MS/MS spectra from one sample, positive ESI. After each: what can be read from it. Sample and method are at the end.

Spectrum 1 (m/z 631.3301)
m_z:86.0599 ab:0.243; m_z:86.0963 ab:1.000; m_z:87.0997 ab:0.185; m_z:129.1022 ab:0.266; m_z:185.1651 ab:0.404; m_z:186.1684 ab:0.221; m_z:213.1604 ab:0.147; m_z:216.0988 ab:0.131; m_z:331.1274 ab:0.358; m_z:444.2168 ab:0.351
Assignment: Fragments with one fitting formula: 129.1022 C6H13N2O+, 86.0963 C5H12N+, 86.0599 C4H8NO+. Commonly read as 86.0963 (leucine or isoleucine immonium), though other structures fit. No formula scored well. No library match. Elutes at 3.3 min.

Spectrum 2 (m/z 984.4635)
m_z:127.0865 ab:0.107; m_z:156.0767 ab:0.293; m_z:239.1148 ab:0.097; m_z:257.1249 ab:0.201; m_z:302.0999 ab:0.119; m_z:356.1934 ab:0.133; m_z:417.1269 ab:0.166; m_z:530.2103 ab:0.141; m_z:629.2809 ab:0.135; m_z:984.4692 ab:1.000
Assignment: Fragments with one fitting formula: 156.0767 C6H10N3O2+, 127.0865 C6H11N2O+. No formula scored well. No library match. Elutes at 3.1 min.

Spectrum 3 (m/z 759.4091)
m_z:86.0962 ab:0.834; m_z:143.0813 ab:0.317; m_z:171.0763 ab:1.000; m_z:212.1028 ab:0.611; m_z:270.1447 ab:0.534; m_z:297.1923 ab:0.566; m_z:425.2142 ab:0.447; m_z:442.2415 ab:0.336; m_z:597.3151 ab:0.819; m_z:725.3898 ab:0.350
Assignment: Fragments with one fitting formula: 171.0763 C7H11N2O3+, 143.0813 C6H11N2O2+, 86.0962 C5H12N+. Commonly read as 86.0962 (leucine or isoleucine immonium), though other structures fit. No formula scored well. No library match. Elutes at 3.7 min.

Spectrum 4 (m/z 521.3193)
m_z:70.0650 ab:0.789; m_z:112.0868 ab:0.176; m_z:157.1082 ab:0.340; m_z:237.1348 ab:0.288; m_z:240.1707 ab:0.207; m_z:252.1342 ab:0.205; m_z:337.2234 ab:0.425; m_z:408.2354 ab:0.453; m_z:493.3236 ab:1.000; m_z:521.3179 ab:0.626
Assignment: Losses from the precursor: CO to 493.3236. Tentative composition C24H41N8O5+. Elutes at 3.1 min.

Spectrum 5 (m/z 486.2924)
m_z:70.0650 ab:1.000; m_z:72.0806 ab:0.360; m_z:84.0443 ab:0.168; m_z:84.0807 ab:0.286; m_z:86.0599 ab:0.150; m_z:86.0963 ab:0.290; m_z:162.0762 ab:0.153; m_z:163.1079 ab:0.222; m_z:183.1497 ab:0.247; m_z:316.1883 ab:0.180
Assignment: Fragment formulas: 86.0963 C5H12N+, 72.0806 C4H10N+, 70.0650 C4H8N+. Tentative composition C22H40N5O7+. Elutes at 3.6 min.

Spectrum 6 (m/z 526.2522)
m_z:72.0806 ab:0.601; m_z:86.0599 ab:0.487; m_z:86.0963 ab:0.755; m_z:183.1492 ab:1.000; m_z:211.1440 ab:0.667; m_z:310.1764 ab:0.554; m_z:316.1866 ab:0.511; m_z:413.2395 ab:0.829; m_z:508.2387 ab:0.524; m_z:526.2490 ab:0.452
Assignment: Fragments with one fitting formula: 86.0963 C5H12N+, 86.0599 C4H8NO+, 72.0806 C4H10N+. Commonly read as 86.0963 (leucine or isoleucine immonium), though other structures fit. Formula candidates: C26H37N3NaO7+ (94% of fragment height). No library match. Elutes at 3.7 min.

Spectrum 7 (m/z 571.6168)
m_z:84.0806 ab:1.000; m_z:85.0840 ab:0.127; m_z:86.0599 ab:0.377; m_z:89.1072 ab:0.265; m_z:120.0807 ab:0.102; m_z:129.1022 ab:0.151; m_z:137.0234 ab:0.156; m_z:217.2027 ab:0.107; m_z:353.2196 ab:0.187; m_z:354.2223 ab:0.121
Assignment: Fragments with one fitting formula: 129.1022 C6H13N2O+, 120.0807 C8H10N+, 89.1072 C4H13N2+, 86.0599 C4H8NO+, 84.0806 C5H10N+. Commonly read as 84.0806 (lysine or pipecolate immonium), though other structures fit. No formula scored well. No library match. Elutes at 2.9 min.

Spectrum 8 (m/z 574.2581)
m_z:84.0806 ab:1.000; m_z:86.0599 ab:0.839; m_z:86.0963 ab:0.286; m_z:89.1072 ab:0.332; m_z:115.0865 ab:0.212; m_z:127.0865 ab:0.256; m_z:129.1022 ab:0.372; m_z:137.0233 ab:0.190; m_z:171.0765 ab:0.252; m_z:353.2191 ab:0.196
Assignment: Fragments with one fitting formula: 129.1022 C6H13N2O+, 89.1072 C4H13N2+, 86.0963 C5H12N+, 86.0599 C4H8NO+, 84.0806 C5H10N+. Commonly read as 86.0963 (leucine or isoleucine immonium), 84.0806 (lysine or pipecolate immonium), though other structures fit. No formula scored well. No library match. Elutes at 3.1 min.

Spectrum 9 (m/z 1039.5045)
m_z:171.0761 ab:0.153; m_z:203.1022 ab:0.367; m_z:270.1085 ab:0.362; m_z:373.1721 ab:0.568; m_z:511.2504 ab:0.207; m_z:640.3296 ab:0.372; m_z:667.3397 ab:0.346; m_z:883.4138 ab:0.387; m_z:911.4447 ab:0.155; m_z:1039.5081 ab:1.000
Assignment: Fragments with one fitting formula: 171.0761 C7H11N2O3+. No formula scored well. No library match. Elutes at 3.2 min.

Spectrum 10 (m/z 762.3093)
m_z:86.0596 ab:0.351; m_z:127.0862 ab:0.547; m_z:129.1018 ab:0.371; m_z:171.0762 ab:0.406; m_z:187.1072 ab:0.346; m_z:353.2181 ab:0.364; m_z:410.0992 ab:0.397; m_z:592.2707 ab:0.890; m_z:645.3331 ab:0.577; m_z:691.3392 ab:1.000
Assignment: Fragments with one fitting formula: 171.0762 C7H11N2O3+, 129.1018 C6H13N2O+, 127.0862 C6H11N2O+, 86.0596 C4H8NO+. No formula scored well. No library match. Elutes at 3.5 min.

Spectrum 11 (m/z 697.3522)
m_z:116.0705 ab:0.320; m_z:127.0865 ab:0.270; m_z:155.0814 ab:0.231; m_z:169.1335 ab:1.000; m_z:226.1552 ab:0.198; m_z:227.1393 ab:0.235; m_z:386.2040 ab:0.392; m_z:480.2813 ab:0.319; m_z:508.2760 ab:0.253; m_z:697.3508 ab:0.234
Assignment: Fragments with one fitting formula: 169.1335 C9H17N2O+, 155.0814 C7H11N2O2+, 127.0865 C6H11N2O+, 116.0705 C5H10NO2+. No formula scored well. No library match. Elutes at 3.6 min.

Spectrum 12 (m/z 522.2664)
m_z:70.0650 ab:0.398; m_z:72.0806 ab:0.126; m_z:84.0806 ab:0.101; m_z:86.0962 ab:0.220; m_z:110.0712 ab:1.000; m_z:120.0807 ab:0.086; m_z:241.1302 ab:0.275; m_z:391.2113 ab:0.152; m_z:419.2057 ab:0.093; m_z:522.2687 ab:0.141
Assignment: Fragments with one fitting formula: 110.0712 C5H8N3+, 86.0962 C5H12N+, 84.0806 C5H10N+, 72.0806 C4H10N+, 70.0650 C4H8N+. Commonly read as 110.0712 (histidine immonium), 86.0962 (leucine or isoleucine immonium), 70.0650 (proline immonium), though other structures fit. No formula scored well. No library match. Elutes at 3.3 min.

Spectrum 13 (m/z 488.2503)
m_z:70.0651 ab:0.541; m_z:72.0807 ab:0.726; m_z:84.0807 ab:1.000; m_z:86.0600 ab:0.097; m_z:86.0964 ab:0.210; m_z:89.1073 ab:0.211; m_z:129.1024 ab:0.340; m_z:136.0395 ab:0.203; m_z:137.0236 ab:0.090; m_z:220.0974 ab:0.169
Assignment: Ion C24H34N5O6+, likely [M+H]+ of C24H33N5O6; structure open. This scan alone may not settle the call. Elutes at 3.6 min.
Possible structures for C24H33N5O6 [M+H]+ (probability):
NCCCCNC(=O)C(CCCCNC(=O)c1cccc(O)c1N)NC(=O)c1cccc(O)c1O (in silico) 0.12
not listed 0.88

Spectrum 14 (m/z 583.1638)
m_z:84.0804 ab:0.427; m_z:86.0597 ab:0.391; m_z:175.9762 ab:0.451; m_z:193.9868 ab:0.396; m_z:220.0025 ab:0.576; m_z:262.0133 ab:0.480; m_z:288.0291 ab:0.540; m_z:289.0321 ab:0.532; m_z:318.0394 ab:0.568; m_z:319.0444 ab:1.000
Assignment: Fragments with one fitting formula: 86.0597 C4H8NO+, 84.0804 C5H10N+. Commonly read as 84.0804 (lysine or pipecolate immonium), though other structures fit. No formula scored well. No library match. Elutes at 3.0 min.

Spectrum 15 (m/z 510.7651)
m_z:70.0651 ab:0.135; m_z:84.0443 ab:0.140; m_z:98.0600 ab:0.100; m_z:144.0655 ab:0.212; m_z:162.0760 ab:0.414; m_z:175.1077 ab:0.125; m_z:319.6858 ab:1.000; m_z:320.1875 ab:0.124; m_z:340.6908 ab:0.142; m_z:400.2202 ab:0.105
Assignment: Fragments with one fitting formula: 162.0760 C6H12NO4+, 144.0655 C6H10NO3+, 98.0600 C5H8NO+, 84.0443 C4H6NO+, 70.0651 C4H8N+. No formula scored well. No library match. Elutes at 3.4 min.

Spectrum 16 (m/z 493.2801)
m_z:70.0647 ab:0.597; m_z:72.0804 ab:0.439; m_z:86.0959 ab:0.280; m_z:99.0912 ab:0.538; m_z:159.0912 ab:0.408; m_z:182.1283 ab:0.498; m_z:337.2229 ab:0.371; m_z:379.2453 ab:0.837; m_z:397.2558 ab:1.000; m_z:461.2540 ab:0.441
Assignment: Losses from the precursor: CH4O to 461.2540. Fragments with one fitting formula: 159.0912 C10H11N2+, 99.0912 C5H11N2+, 86.0959 C5H12N+, 72.0804 C4H10N+, 70.0647 C4H8N+. Commonly read as 159.0912 (tryptophan immonium), 86.0959 (leucine or isoleucine immonium), 70.0647 (proline immonium), though other structures fit. No formula scored well. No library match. Elutes at 2.8 min.

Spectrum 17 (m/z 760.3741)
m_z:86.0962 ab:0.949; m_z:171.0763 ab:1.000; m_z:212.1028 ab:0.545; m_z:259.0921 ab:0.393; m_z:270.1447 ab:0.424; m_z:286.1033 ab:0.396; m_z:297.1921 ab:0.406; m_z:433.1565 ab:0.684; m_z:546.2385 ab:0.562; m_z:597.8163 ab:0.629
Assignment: Ion C32H54N7O14+, likely [M+H]+ of C32H53N7O14; structure open. This scan alone may not settle the call. Elutes at 3.7 min.
Possible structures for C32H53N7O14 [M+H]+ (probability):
CCC(C)C(NC(=O)C(CCC(=O)O)NC(=O)C(CCC(=O)O)NC(=O)C(CO)NC(=O)C(N)CO)C(=O)NC(C(=O)N1CCCC1C(=O)O)C(C)C (in silico) 0.15
not listed 0.85

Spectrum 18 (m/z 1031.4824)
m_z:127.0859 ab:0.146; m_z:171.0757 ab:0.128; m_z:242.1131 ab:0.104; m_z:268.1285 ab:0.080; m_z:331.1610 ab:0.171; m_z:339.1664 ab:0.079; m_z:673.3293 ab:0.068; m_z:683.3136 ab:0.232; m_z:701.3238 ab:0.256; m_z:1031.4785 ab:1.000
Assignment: Fragments with one fitting formula: 171.0757 C7H11N2O3+. No formula scored well. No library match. Elutes at 3.1 min.

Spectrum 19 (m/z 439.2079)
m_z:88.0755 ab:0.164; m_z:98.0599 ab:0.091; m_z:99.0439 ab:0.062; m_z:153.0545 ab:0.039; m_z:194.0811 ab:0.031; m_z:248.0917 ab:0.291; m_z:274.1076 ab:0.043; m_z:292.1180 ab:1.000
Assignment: Formula candidates: C21H31N2O8+ (100% of fragment height). If C21H31N2O8+: main product ions: 292.1180 C15H18NO5+, 274.1076 C15H16NO4+, 248.0917 C13H14NO4+, 99.0439 C5H7O2+, 98.0599 C5H8NO+, 88.0755 C4H10NO+. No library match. Elutes at 3.5 min.

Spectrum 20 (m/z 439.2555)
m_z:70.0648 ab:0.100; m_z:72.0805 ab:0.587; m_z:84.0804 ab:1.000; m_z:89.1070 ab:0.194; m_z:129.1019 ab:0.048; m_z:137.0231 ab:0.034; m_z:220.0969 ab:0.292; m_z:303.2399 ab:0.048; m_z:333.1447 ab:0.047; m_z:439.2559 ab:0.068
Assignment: Tentative composition C21H35N4O6+. Another ion of the same compound would help confirm this. Elutes at 2.9 min.

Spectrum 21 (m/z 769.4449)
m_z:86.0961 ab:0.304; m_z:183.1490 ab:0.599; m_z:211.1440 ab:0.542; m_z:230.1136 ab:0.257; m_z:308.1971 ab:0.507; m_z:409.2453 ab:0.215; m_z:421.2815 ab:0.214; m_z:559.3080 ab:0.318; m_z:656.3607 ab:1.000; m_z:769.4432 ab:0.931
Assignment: [M+H]+ of C35H60N8O11; a weak lead is CCC(C)C(N)C(=O)N1CCCC1C(=O)N1CCCC1C(=O)NC(CC(C)C)C(=O)NC(C(=O)NC(CCC(N)=O)C(=O)NC(C(=O)O)C(C)O)C(C)O or something close to it. Class: Polypeptides. Elutes at 3.7 min.
Possible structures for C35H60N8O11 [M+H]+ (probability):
CCC(C)C(N)C(=O)N1CCCC1C(=O)N1CCCC1C(=O)NC(CC(C)C)C(=O)NC(C(=O)NC(CCC(N)=O)C(=O)NC(C(=O)O)C(C)O)C(C)O 0.11
not listed 0.89

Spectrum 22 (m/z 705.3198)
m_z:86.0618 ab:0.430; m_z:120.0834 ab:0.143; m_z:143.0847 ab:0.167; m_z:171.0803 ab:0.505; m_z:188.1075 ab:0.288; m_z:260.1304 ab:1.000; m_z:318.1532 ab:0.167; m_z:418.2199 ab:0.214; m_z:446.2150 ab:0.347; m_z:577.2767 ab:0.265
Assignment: Ion C31H45N8O11+, likely [M+H]+ of C31H44N8O11; structure open. This scan alone may not settle the call. Elutes at 3.0 min.

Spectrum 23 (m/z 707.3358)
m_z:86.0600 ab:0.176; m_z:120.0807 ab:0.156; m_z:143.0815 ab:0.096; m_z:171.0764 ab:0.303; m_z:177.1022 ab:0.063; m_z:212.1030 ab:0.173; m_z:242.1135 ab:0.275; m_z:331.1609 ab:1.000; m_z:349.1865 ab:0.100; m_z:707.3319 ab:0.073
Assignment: Fragments with one fitting formula: 171.0764 C7H11N2O3+, 143.0815 C6H11N2O2+, 120.0807 C8H10N+, 86.0600 C4H8NO+. Commonly read as 120.0807 (phenylalanine immonium), though other structures fit. Formula candidates: C30H51N4O15+ (100% of fragment height). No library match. Elutes at 2.9 min.

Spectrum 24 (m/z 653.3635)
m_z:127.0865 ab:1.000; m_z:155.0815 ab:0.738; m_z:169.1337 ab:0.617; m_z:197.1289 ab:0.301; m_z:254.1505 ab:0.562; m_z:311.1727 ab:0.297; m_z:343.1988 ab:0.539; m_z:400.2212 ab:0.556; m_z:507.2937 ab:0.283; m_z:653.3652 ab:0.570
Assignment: Fragments with one fitting formula: 169.1337 C9H17N2O+, 155.0815 C7H11N2O2+, 127.0865 C6H11N2O+. No formula scored well. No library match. Elutes at 3.1 min.

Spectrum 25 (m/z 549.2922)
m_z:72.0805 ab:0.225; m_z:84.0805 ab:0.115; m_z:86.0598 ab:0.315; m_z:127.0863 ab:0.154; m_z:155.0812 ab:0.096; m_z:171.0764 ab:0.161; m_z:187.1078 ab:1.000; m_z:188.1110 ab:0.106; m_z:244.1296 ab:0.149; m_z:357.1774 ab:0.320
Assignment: Fragments with one fitting formula: 171.0764 C7H11N2O3+, 127.0863 C6H11N2O+, 86.0598 C4H8NO+, 84.0805 C5H10N+, 72.0805 C4H10N+. Formula candidates: C27H41N4O8+ (92% of fragment height). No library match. Elutes at 2.8 min.

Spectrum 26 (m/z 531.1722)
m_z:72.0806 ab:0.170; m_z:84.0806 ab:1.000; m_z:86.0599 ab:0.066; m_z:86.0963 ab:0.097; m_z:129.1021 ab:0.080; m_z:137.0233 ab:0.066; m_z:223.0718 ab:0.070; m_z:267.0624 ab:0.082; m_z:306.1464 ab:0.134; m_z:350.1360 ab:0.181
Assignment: Fragments with one fitting formula: 129.1021 C6H13N2O+, 86.0963 C5H12N+, 86.0599 C4H8NO+, 84.0806 C5H10N+, 72.0806 C4H10N+. Commonly read as 84.0806 (lysine or pipecolate immonium), though other structures fit. No formula scored well. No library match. Elutes at 3.7 min.

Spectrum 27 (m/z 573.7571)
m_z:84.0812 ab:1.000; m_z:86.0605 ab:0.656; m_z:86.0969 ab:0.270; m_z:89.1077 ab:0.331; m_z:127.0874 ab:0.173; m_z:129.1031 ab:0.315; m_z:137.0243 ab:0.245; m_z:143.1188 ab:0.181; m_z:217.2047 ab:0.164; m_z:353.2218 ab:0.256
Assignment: Fragments with one fitting formula: 89.1077 C4H13N2+. No formula scored well. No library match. Elutes at 3.1 min.

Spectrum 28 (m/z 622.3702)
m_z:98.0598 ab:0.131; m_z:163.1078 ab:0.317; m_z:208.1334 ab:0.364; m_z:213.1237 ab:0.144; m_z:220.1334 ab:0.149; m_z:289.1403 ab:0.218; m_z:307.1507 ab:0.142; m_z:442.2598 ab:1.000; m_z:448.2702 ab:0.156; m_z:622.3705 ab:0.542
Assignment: Fragments with one fitting formula: 163.1078 C6H15N2O3+, 98.0598 C5H8NO+. No formula scored well. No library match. Elutes at 3.5 min.

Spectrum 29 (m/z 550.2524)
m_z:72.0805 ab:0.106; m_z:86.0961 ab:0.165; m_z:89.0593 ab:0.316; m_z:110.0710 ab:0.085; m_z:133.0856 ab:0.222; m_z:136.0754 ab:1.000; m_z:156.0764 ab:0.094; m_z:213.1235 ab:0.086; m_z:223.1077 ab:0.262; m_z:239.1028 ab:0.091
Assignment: Ion C25H36N5O9+, likely [M+H]+ of C25H35N5O9; structure open. Class: Polypeptides. Elutes at 3.7 min.

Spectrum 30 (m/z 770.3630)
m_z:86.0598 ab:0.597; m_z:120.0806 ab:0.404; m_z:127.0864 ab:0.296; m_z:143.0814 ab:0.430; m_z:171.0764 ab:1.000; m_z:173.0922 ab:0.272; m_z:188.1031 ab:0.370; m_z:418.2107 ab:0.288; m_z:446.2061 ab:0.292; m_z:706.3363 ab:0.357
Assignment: Fragments with one fitting formula: 171.0764 C7H11N2O3+, 143.0814 C6H11N2O2+, 127.0864 C6H11N2O+, 120.0806 C8H10N+, 86.0598 C4H8NO+. Commonly read as 120.0806 (phenylalanine immonium), though other structures fit. No formula scored well. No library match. Elutes at 3.0 min.

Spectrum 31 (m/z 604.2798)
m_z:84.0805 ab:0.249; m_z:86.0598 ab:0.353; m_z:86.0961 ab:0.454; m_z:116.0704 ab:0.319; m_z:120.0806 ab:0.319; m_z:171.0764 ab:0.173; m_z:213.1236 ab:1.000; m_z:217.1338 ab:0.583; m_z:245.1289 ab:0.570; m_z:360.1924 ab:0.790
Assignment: Fragments with one fitting formula: 120.0806 C8H10N+, 116.0704 C5H10NO2+, 86.0961 C5H12N+, 86.0598 C4H8NO+, 84.0805 C5H10N+. Commonly read as 120.0806 (phenylalanine immonium), 86.0961 (leucine or isoleucine immonium), 84.0805 (lysine or pipecolate immonium), though other structures fit. No formula scored well. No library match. Elutes at 3.4 min.

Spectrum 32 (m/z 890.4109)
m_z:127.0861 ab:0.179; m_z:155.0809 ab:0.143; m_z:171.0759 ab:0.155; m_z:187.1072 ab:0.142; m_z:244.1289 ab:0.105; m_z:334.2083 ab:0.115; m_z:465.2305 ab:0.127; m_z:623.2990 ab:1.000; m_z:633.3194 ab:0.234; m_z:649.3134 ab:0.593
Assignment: Fragments with one fitting formula: 171.0759 C7H11N2O3+, 155.0809 C7H11N2O2+, 127.0861 C6H11N2O+. No formula scored well. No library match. Elutes at 3.4 min.

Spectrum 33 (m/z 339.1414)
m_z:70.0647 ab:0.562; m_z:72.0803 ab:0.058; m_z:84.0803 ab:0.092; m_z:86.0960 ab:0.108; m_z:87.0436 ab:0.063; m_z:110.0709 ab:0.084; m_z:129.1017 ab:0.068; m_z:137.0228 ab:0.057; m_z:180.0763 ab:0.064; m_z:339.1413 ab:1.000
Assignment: Fragments with one fitting formula: 129.1017 C6H13N2O+, 110.0709 C5H8N3+, 86.0960 C5H12N+, 84.0803 C5H10N+, 70.0647 C4H8N+. Commonly read as 86.0960 (leucine or isoleucine immonium), 84.0803 (lysine or pipecolate immonium), 70.0647 (proline immonium), though other structures fit. Formula candidates: C13H19N6O5+ (90% of fragment height). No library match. Elutes at 3.3 min.

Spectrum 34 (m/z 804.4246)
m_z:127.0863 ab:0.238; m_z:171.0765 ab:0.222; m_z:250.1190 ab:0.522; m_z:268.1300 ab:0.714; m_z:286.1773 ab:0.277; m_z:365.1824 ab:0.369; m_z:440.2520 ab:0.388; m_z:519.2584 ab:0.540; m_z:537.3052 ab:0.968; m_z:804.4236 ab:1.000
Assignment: Ion C35H59N9NaO11+, likely [M+Na]+ of C35H59N9O11; structure open. Another ion of the same compound would help confirm this. Elutes at 3.4 min.

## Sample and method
Sample origin: Burkholderia
Acquired on: Orbitrap ID-X
This injection: extract: XAD resin; method: Orbitrap ID-X LC-MS/MS; medium: M9
Title: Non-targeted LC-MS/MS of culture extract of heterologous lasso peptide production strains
